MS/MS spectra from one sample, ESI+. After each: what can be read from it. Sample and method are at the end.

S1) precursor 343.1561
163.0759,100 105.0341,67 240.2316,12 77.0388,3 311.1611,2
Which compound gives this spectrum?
[M+H]+ of C20H22O5; best candidate, uncertain: Di(propylene glycol) dibenzoate, CC(COCC(C)OC(=O)c1ccccc1)OC(=O)c1ccccc1. Class: Benzene and substituted derivatives. (p = 0.59). Elutes at 15.4 min.
Possible structures for C20H22O5 [M+H]+ (probability): Di(propylene glycol) dibenzoate, CC(COCC(C)OC(=O)c1ccccc1)OC(=O)c1ccccc1, p=59% | 2-(2-benzoyloxypropoxy)propyl benzoate, CC(COC(=O)c1ccccc1)OCC(C)OC(=O)c1ccccc1, p=11% | 3-(3-benzoyloxypropoxy)propyl benzoate, O=C(OCCCOCCCOC(=O)c1ccccc1)c1ccccc1, p=10% | 2-(1-benzoyloxypropan-2-yloxy)propyl benzoate, CC(COC(=O)c1ccccc1)OC(C)COC(=O)c1ccccc1, p=9% | none of these, p=11%
Peak formulas, by exact mass: 163.0759 C10H11O2+ | 105.0341 C7H5O+

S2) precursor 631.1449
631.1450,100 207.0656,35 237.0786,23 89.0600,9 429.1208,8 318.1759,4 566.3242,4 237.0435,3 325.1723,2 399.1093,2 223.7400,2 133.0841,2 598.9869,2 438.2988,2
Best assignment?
Best ion formula, uncertain: C31H28NaO13+. This ion alone may not settle the call. (p = 0.71). Elutes at 15.5 min.
Peak formulas, by exact mass: 631.1450 C31H28NaO13+ precursor | 429.1208 C22H21O9+ | 399.1093 C21H19O8+ | 207.0656 C11H11O4+ | 89.0600 C4H9O2+

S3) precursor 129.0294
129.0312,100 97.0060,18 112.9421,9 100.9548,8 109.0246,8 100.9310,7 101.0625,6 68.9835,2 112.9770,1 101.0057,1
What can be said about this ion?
Best ion formula, uncertain: C4H5N2O3+. This scan alone may not settle the call. Elutes at 15.5 min.

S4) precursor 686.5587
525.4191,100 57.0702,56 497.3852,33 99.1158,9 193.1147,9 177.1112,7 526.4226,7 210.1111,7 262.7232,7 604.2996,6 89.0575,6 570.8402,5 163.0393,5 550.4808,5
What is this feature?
Best ion formula, uncertain: C39H76NO8+. This spectrum alone may not be enough to confirm it. Elutes at 15.5 min.

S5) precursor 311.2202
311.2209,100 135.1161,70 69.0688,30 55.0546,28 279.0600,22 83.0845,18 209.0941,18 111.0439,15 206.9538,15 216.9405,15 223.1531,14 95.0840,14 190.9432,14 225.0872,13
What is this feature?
Formula: undetermined. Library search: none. Elutes at 15.5 min.

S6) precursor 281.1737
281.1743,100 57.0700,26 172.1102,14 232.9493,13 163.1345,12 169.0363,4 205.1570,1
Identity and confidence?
Ion C14H26NaO4+, likely [M+Na]+ of C14H26O4; structure open. (p = 0.73). Elutes at 15.5 min.
Possible structures for C14H26O4 [M+Na]+ (probability): Valproate pivoxil, CCCC(CCC)C(=O)OCOC(=O)C(C)(C)C, p=26% | none of these, p=74%
Peak formulas, by exact mass: 281.1743 C14H26NaO4+ precursor | 205.1570 C12H22NaO+ (C2H4O3 lost) | 57.0700 C4H9+

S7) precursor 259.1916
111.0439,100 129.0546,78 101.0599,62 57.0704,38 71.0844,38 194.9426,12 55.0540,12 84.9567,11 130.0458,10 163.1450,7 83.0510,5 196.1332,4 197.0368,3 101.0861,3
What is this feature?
[M+H]+ of C14H26O4; probably Mono(2-ethylhexyl) adipate, CCCCC(CC)COC(=O)CCCCC(=O)O or a near isomer. Class: Fatty Acyls. (p = 0.80). Elutes at 15.5 min.
Possible structures for C14H26O4 [M+H]+ (probability): Mono(2-ethylhexyl) adipate, CCCCC(CC)COC(=O)CCCCC(=O)O, p=39% | Diisobutyl adipate, CC(C)COC(=O)CCCCC(=O)OCC(C)C, p=4% | none of these, p=57%
Peak formulas, by exact mass: 129.0546 C6H9O3+ | 111.0439 C6H7O2+ | 101.0599 C5H9O2+ | 57.0704 C4H9+ | 55.0540 C4H7+

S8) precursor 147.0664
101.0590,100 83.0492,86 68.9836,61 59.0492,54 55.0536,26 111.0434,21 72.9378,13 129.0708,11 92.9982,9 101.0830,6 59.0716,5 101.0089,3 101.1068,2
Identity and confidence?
Ion C6H11O4+, likely [M+H]+ of C6H10O4; structure open. This scan alone may not settle the call. (p = 0.77). Elutes at 15.5 min.
Possible structures for C6H10O4 [M+H]+ (probability): Solerol, O=C1CCC(O)C(O)CO1, p=5% | 3-hydroxy-5-(hydroxymethyl)-3-methyloxolan-2-one, CC1(O)CC(CO)OC1=O, p=3% | 3-hydroxy-5-[(1S)-1-hydroxyethyl]oxolan-2-one, CC(O)C1CC(O)C(=O)O1, p=3% | none of these, p=89%
Peak formulas, by exact mass: 111.0434 C6H7O2+ (2 H2O lost) | 101.0590 C5H9O2+ (CH2O2 lost) | 83.0492 C5H7O+ (CH2O2 + H2O lost) | 59.0492 C3H7O+ (C3H4O3 lost) | 55.0536 C4H7+ (C2H4O4 lost)

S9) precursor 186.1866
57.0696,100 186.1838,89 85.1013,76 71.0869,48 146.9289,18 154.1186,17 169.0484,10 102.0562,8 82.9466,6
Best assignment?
Formula: undetermined. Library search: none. Elutes at 15.5 min.

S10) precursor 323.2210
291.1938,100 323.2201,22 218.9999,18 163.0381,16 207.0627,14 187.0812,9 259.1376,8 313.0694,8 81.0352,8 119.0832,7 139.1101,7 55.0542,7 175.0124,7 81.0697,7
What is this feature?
Best ion formula, uncertain: C19H31O4+. This spectrum alone may not be enough to confirm it. Elutes at 15.5 min.

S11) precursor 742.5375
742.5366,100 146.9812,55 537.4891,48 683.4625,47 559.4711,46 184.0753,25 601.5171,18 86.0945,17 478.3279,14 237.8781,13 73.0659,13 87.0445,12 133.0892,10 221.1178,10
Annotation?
Best ion formula, uncertain: C39H78NNaO8P+. Class: Glycerophospholipids. (p = 0.75). Elutes at 15.6 min.
Peak formulas, by exact mass: 742.5366 C39H78NNaO8P+ precursor | 683.4625 C36H69NaO8P+ (C3H9N lost) | 601.5171 C37H70NaO4+ | 221.1178 C13H17O3+ | 184.0753 C12H10NO+ | 146.9812 C2H5NaO4P+ | 133.0892 C9H11N+• | 87.0445 C4H7O2+ | 73.0659 C4H9O+

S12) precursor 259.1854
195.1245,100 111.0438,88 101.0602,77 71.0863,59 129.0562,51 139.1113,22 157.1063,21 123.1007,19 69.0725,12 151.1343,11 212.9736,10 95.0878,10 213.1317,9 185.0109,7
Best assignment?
Formula: undetermined. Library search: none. Elutes at 15.6 min.

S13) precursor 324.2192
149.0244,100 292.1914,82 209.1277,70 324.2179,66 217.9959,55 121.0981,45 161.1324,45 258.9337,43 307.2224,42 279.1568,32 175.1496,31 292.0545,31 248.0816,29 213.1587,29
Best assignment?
Best ion formula, uncertain: C18H30NO4+. Elutes at 15.7 min.

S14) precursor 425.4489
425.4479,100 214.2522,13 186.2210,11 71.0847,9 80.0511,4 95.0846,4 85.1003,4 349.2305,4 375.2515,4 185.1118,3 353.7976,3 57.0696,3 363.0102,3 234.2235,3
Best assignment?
Best ion formula, uncertain: C27H57N2O+. This scan alone may not settle the call. Elutes at 15.7 min.

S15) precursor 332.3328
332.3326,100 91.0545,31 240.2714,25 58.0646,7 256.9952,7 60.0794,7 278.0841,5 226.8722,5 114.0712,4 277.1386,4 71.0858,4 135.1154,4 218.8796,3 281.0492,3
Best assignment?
[M]+ of C23H42N; a weak lead is Benzyl-dimethyl-tetradecylammonium, CCCCCCCCCCCCCC[N+](C)(C)Cc1ccccc1 or something close to it. Elutes at 15.7 min.

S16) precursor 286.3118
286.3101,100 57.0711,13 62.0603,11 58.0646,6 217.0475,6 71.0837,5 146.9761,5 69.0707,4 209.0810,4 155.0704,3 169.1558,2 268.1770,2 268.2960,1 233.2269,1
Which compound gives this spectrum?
Best ion formula, uncertain: C18H40NO+. Elutes at 15.9 min.

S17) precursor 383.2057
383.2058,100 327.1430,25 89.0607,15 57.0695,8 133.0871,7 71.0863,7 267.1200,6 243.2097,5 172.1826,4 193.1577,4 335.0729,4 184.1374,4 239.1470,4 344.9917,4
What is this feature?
[M+Na]+ of C18H32O7; best candidate, uncertain: Tributyl citrate, CCCCOC(=O)CC(O)(CC(=O)OCCCC)C(=O)OCCCC. Class: Carboxylic acids and derivatives. (p = 0.58). Elutes at 15.9 min.
Possible structures for C18H32O7 [M+Na]+ (probability): Tributyl citrate, CCCCOC(=O)CC(O)(CC(=O)OCCCC)C(=O)OCCCC, p=58% | none of these, p=42%
Peak formulas, by exact mass: 383.2058 C18H32NaO7+ precursor | 327.1430 C14H24NaO7+ (C4H8 lost) | 267.1200 C12H20NaO5+ | 193.1577 C11H22NaO+ | 133.0871 C6H13O3+ | 89.0607 C4H9O2+ | 71.0863 C5H11+ | 57.0695 C4H9+

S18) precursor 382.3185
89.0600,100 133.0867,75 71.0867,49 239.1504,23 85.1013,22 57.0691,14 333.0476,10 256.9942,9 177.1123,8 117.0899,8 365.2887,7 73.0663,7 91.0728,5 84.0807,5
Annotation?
[M+NH4]+ of C19H40O6; a weak lead is 3,6,9,12,15-Pentaoxatetracosan-1-ol, CCCCCCCCCOCCOCCOCCOCCOCCO or something close to it. Class: Organooxygen compounds. (p = 0.51). Elutes at 15.9 min.
Possible structures for C19H40O6 [M+NH4]+ (probability): 3,6,9,12,15-Pentaoxatetracosan-1-ol, CCCCCCCCCOCCOCCOCCOCCOCCO, p=37% | CCC(C)CCCCCOCCOCCOCCOCCOCCO, p=7% | CCCCCCC(C)COCCOCCOCCOCCOCCO, p=7% | CCCC(C)CCCCOCCOCCOCCOCCOCCO, p=5% | CCCCCC(C)CCOCCOCCOCCOCCOCCO, p=5% | none of these, p=39%
Peak formulas, by exact mass: 365.2887 C19H41O6+ (NH3 lost) | 239.1504 C10H23O6+ | 177.1123 C8H17O4+ | 133.0867 C6H13O3+ | 89.0600 C4H9O2+ | 85.1013 C6H13+ | 57.0691 C4H9+

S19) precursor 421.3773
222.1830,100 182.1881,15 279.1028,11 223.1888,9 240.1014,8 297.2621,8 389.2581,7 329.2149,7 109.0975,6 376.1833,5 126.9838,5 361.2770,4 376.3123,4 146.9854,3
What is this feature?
[2M+Na]+ of C12H25NO; probably Dodecanamide, CCCCCCCCCCCC(N)=O or a near isomer. Class: Fatty Acyls. This ion alone may not settle the call. (p = 0.70). Elutes at 15.9 min.
Peak formulas, by exact mass: 222.1830 C12H25NNaO+

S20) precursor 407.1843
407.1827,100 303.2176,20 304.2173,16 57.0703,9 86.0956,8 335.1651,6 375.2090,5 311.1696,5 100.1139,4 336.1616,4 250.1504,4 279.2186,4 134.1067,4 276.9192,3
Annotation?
Formula: undetermined. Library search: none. Elutes at 15.9 min.

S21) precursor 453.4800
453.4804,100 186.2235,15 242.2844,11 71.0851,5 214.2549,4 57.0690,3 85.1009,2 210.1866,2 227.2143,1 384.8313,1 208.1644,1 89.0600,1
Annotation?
Best ion formula, uncertain: C29H61N2O+. This scan alone may not settle the call. Elutes at 16.0 min.

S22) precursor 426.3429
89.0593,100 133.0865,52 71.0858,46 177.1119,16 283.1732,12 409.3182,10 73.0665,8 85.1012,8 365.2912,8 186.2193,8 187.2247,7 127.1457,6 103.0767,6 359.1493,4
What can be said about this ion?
[M+NH4]+ of C21H44O7; a weak lead is CCCCCCCCCOCCOCCOCCOCCOCCOCCO or something close to it. Class: Organooxygen compounds. (p = 0.51). Elutes at 16.0 min.
Possible structures for C21H44O7 [M+NH4]+ (probability): CCCCCCCCCOCCOCCOCCOCCOCCOCCO, p=37% | CC(C)CCCCCCOCCOCCOCCOCCOCCOCCO (in silico), p=4% | none of these, p=59%
Peak formulas, by exact mass: 409.3182 C21H45O7+ (NH3 lost) | 365.2912 C19H41O6+ (C2H7NO lost) | 177.1119 C8H17O4+ | 133.0865 C6H13O3+ | 89.0593 C4H9O2+ | 85.1012 C6H13+ | 71.0858 C5H11+

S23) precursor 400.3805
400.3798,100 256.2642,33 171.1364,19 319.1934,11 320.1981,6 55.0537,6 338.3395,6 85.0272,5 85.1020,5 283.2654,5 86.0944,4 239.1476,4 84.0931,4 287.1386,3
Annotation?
Composition C24H50NO3+; not identified further. Elutes at 16.0 min.

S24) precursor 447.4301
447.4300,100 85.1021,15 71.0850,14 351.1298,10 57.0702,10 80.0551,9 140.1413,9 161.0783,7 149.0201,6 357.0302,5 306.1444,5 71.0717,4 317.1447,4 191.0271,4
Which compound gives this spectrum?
Composition C27H56N2NaO+; not identified further. This ion alone may not settle the call. Elutes at 16.0 min.

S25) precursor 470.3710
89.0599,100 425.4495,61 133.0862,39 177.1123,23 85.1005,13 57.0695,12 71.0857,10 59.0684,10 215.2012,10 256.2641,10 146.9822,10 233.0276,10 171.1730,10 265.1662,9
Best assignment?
Ion C23H52NO8+, likely [M+NH4]+ of C23H48O8; structure open. (p = 0.75). Elutes at 16.0 min.
Possible structures for C23H48O8 [M+NH4]+ (probability): CCCCCCCCCOCCOCCOCCOCCOCCOCCOCCO, p=43% | CCCCCCCCCC(O)COCCOCCOCCOCCOCCOCCO, p=7% | none of these, p=50%
Peak formulas, by exact mass: 256.2641 C16H34NO+ | 215.2012 C13H27O2+ | 177.1123 C8H17O4+ | 133.0862 C6H13O3+ | 89.0599 C4H9O2+ | 85.1005 C6H13+ | 71.0857 C5H11+ | 57.0695 C4H9+

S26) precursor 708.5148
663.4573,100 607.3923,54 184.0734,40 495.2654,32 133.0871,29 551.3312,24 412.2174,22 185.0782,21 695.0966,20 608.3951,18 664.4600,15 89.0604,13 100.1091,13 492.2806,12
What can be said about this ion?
Mass differences fit C2H7N to 663.4573. Formula: undetermined. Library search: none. Elutes at 16.1 min.

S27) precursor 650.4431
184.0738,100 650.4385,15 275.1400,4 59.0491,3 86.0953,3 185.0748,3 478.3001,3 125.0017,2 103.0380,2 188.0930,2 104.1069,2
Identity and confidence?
A weak lead: PC 25:1;O, C33H64NO9P, [M+H]+. (p = 0.53). Elutes at 16.1 min.
Peak formulas, by exact mass: 650.4385 C33H65NO9P+ precursor | 184.0738 C5H15NO4P+

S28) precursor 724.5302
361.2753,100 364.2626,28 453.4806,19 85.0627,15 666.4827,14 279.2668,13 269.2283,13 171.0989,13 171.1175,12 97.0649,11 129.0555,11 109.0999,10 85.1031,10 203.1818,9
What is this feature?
Probably PE O-36:5, C41H74NO7P, as [M+H]+. (p = 0.75). Elutes at 16.2 min.
Peak formulas, by exact mass: 361.2753 C23H37O3+ | 269.2283 C20H29+ | 171.1175 C13H15+ | 129.0555 C6H9O3+ | 97.0649 C6H9O+

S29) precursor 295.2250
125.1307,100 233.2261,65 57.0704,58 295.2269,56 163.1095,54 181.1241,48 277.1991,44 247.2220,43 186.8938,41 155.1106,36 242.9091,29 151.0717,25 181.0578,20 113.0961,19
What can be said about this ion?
Best ion formula, uncertain: C16H32NaO3+. This ion alone may not settle the call. Elutes at 16.3 min.

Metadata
Source: Mus musculus
Acquired on: 6545 Q-TOF LC/MS
Sample metadata: material: bronchoalveolar lavage fluid; treatment: sham; health: ARDS (acute respiratory distress syndrome); extract: chloroform-methanol-water (1:3:1); latitude and longitude as deposited: 40.00 N, 83.02 W
Data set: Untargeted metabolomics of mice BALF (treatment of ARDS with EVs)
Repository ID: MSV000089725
